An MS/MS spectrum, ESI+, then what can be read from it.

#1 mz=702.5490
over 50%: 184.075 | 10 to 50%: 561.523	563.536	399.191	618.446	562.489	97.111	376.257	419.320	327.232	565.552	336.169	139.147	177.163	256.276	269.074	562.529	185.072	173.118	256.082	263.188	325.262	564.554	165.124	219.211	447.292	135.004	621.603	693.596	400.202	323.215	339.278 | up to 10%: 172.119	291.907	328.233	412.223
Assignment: Best ion formula, uncertain: C39H77NO7P+. Class: Glycerophospholipids. This scan alone may not settle the call. Elutes at 12.5 min.
Peak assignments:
- 139.147 = C10H19+
- 173.118 = C9H17O3+
- 177.163 = C13H21+
- 184.075 = C12H10NO+
- 219.211 = C16H27+
- 376.257 = C19H39NO4P+
- 561.523 = C37H69O3+ (C2H8NO4P lost)
- 562.489 = C32H69NO4P+ (C7H8O3 lost)
- 618.446 = C33H65NO7P+ (C6H12 lost)

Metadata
Source: Fusobacterium nucleatum
Acquired on: maXis
This injection: material: biofilm extract
Title: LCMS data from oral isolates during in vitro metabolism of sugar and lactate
Keywords: oral bacteria
